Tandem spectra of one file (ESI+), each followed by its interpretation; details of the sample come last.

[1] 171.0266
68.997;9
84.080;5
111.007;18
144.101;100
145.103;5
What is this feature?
Fragments with one fitting formula: 111.007 C5H3O3+. Retention 0.4 min.

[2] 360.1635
103.053;14 <C8H7+>
131.048;100 <C9H7O+>
132.049;8
147.045;4
148.045;5
163.074;19 <C10H11O2+>
219.020;3
237.029;4
What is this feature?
[M+NH4]+ of C16H22O8; probably coniferin, COc1cc(C=CCO)ccc1OC1OC(CO)C(O)C(O)C1O or a near isomer. Retention 1.6 min.
Chance of each structure for C16H22O8 [M+NH4]+: coniferin, COc1cc(C=CCO)ccc1OC1OC(CO)C(O)C(O)C1O 0.39; COc1cc(C=CCOC2OC(CO)C(O)C(O)C2O)ccc1O 0.08; none of these 0.53

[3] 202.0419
131.057;13
143.061;7
158.073;4
175.031;68 <C9H7N2S+ (HCN lost)>
176.033;7
202.041;100 <C10H8N3S+ precursor>
Which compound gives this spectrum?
Ion formula probably C10H8N3S+. This spectrum alone may not be enough to confirm it. Retention 2.1 min.
Chance of each structure: Thiabendazole, c1ccc2[nH]c(-c3cscn3)nc2c1 as [M+H]+ 0.36; 4-(3H-benzimidazol-1-ium-1-yl)-1,3-thiazole, c1ccc2c(c1)[nH]c[n+]2-c1cscn1 as [M+H]+ 0.03; none of these 0.61

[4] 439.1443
81.034;5 <C5H5O+>
85.028;10 <C4H5O2+>
97.028;8 <C5H5O2+>
99.044;15 <C5H7O2+>
103.039;10 <C4H7O3+>
109.028;28 <C6H5O2+>
110.032;3
127.038;100 <C6H7O3+>
128.042;6
129.018;6 <C5H5O4+>
145.048;17 <C6H9O4+>
147.027;4
159.026;3
169.049;3
187.061;4
213.038;13 <C9H9O6+>
231.049;13 <C9H11O7+>
253.070;4
273.057;5 <C11H13O8+>
339.068;5 <C15H15O9+>
What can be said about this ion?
Ion C17H27O13+, likely [M+H]+ of C17H26O13; structure open. Retention 2.6 min.

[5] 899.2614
399.125;3
417.139;11 <C18H25O11+>
461.125;100
462.130;22
463.131;5
Identity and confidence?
Ion C34H52NaO26+, likely [2M+Na]+ of C17H26O13; structure open. This ion alone may not settle the call. Retention 2.7 min.

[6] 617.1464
325.070;10
337.068;16
379.081;13
393.967;9
411.041;10 <C13H15O15+>
413.974;11
421.088;11 <C21H18NaO8+>
429.048;15
441.050;15
455.986;11
457.109;14
459.062;18
471.060;11
475.996;19
477.991;29
479.092;19
497.106;41
509.104;22
527.118;22 <C26H23O12+ (CH7NaO3 lost)>
531.080;16
540.005;67
558.020;25
563.115;9
581.126;30
582.129;13
599.137;100 <C27H28NaO14+ (H2O lost)>
600.141;32
617.148;88 <C27H30NaO15+ precursor>
What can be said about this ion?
[M+Na]+ of C27H30O15; best candidate, uncertain: Vicenin 2, O=c1cc(-c2ccc(O)cc2)oc2c(C3OC(CO)C(O)C(O)C3O)c(O)c(C3OC(CO)C(O)C(O)C3O)c(O)c12. Retention 3.3 min.
Chance of each structure for C27H30O15 [M+Na]+: Vicenin 2, O=c1cc(-c2ccc(O)cc2)oc2c(C3OC(CO)C(O)C(O)C3O)c(O)c(C3OC(CO)C(O)C(O)C3O)c(O)c12 0.64; O=c1c(-c2ccc(O)cc2)coc2c(C3OC(CO)C(O)C(O)C3O)c(O)c(C3OC(CO)C(O)C(O)C3O)c(O)c12 0.17; chrysoeriol C-hexoside-C-pentoside, COc1cc(-c2cc(=O)c3c(O)cc(O)c(C4OC(CO)C(O)C(O)C4O)c3o2)cc(C2OC(O)C(O)C2CO)c1O 0.05; none of these 0.14

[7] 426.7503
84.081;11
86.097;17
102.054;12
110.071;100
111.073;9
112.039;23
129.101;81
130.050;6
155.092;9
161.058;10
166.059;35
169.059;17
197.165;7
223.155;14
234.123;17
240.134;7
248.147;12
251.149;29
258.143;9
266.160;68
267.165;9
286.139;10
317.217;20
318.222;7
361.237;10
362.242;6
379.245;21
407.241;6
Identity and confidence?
Fragments with one fitting formula: 112.039 C5H6NO2+, 102.054 C4H8NO2+, 86.097 C5H12N+, 84.081 C5H10N+. Retention 3.5 min.

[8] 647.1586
355.079;6
367.084;7
385.099;5 <C13H21O13+>
429.049;8
437.080;8 <C21H18NaO9+>
441.049;9
459.060;15
467.097;6
471.053;9 <C20H16NaO12+>
487.122;7
489.068;7
509.105;26
527.116;39
528.117;13
539.118;23 <C27H23O12+>
540.108;5
557.130;20 <C27H25O13+ (CH7NaO3 lost)>
558.137;6
561.094;6
569.119;6 <C26H26NaO13+ (C2H6O3 lost)>
593.125;9
594.132;8
611.134;36
612.143;6
629.148;85 <C28H30NaO15+ (H2O lost)>
630.150;27
631.159;6
647.159;100 <C28H32NaO16+ precursor>
What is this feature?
Ion C28H32NaO16+, likely [M+Na]+ of C28H32O16; structure open. Retention 3.5 min.

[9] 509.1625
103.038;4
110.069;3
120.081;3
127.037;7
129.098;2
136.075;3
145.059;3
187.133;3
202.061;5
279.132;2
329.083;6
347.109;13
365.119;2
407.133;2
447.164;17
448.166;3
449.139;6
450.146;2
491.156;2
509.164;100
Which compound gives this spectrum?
Mass differences fit C2H4O2 to 449.139, C6H10O5 to 347.109. Fragments with one fitting formula: 145.059 C5H9N2O3+, 120.081 C8H10N+, 103.038 C4H7O3+. Formula candidates: C23H26N4NaO8+ 0.09. Retention 3.5 min.

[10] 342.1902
86.097;4
107.084;7 <C8H11+>
135.116;100 <C10H15+>
136.119;11
188.053;5 <C7H10NO5+>
254.101;8 <C12H16NO5+ (C5H12O lost)>
310.163;31 <C16H24NO5+ (CH4O lost)>
311.165;6
342.191;6 <C17H28NO6+ precursor>
Which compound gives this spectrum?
Ion formula probably C17H28NO6+. Retention 3.6 min.

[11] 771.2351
313.068;41 <C17H13O6+>
314.073;6
325.070;5 <C18H13O6+>
343.080;100 <C18H15O7+>
344.084;15
353.103;4 <C13H21O11+>
367.080;56 <C20H15O7+>
368.084;15
379.081;5
391.079;5 <C22H15O7+>
397.090;44 <C21H17O8+>
398.094;13
409.091;38 <C22H17O8+>
410.093;7
427.102;62
428.104;15
445.112;85
446.116;23
447.124;3
463.124;24
464.126;6
505.134;12
506.136;4
589.159;4
607.164;14
608.167;4
625.178;4
753.224;6 <C34H41O19+ (H2O lost)>
Which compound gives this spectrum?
Tentatively 7-O-[alpha-rhamnosyl-(1->2)-glucosyl]isoscoparin, COc1cc(-c2cc(=O)c3c(O)c(C4OC(CO)C(O)C(O)C4O)c(OC4OC(CO)C(O)C(O)C4OC4OC(C)C(O)C(O)C4O)cc3o2)ccc1O or a related isomer (C34H42O20, [M+H]+). Likely class: Flavonoids. Retention 3.7 min.

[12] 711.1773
337.066;22 <C19H13O6+>
355.080;27 <C19H15O7+>
367.081;63 <C20H15O7+>
385.092;82
395.112;18
409.092;83
410.096;18
421.092;20
433.092;40 <C17H21O13+>
434.093;20
439.103;17
451.102;85
452.105;32
469.113;26
487.123;47
505.134;39
506.136;17
511.122;37
529.133;32
553.133;34
555.113;83 <C20H27O18+>
556.119;30
573.125;100
574.127;26
657.143;39 <C31H29O16+ (3 H2O lost)>
658.151;22
675.157;32 <C31H31O17+ (2 H2O lost)>
693.170;20
Best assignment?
Ion formula probably C31H35O19+. Retention 3.7 min.

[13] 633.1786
85.027;1 <C4H5O2+>
129.054;1 <C6H9O3+>
153.017;5 <C7H5O4+>
177.053;2 <C10H9O3+>
219.016;2
253.054;1 <C8H13O9+>
301.068;2
303.085;20
304.090;4
325.072;4
326.072;1
331.099;11
332.099;2
334.079;1
337.056;1
341.034;1
359.043;3
377.054;5
395.065;3
401.082;2
476.114;5
483.110;4
484.114;1
487.124;1 <C24H23O11+>
503.085;2
521.094;2
631.161;4
633.179;100 <C28H34NaO15+ precursor>
Which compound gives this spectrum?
[M+Na]+ of C28H34O15; probably Neohesperidin, COc1ccc(C2CC(=O)c3c(O)cc(OC4OC(CO)C(O)C(O)C4OC4OC(C)C(O)C(O)C4O)cc3O2)cc1O or a near isomer. Retention 4.1 min.
Chance of each structure for C28H34O15 [M+Na]+: Neohesperidin, COc1ccc(C2CC(=O)c3c(O)cc(OC4OC(CO)C(O)C(O)C4OC4OC(C)C(O)C(O)C4O)cc3O2)cc1O 0.10; Hesperidin, COc1ccc(C2CC(=O)c3c(O)cc(OC4OC(COC5OC(C)C(O)C(O)C5O)C(O)C(O)C4O)cc3O2)cc1O 0.06; COc1cc(C2CC(=O)c3c(O)cc(OC4OC(CO)C(O)C(O)C4OC4OC(C)C(O)C(O)C4O)cc3O2)ccc1O 0.06; COc1ccc(C=CC(=O)c2c(O)cc(OC3OC(CO)C(O)C(O)C3OC3OC(C)C(O)C(O)C3O)cc2O)cc1O 0.06; Clematin, COc1cc(C2CC(=O)c3c(O)cc(OC4OC(COC5OC(C)C(O)C(O)C5O)C(O)C(O)C4O)cc3O2)ccc1O 0.04; none of these 0.68

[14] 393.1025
86.097;7
109.028;3
119.048;13 <C8H7O+>
127.037;12 <C6H7O3+>
147.044;100 <C9H7O2+>
148.045;7
165.053;4 <C9H9O3+>
199.178;4
Which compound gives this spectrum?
The ion is C15H21O12+. This scan alone may not settle the call. Retention 4.2 min.

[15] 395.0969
109.027;8 <C6H5O2+>
119.047;13 <C8H7O+>
120.081;4
127.039;9 <C6H7O3+>
145.048;4
147.042;100 <C9H7O2+>
148.047;11
Annotation?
Ion formula probably C18H19O10+. Retention 4.2 min.

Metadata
Source given for the study: food metagenome
Mass spectrometer: maXis
Method: dilution 1x
Material: lime flesh
Project: GFOP - subsets - Qemistree
Accession: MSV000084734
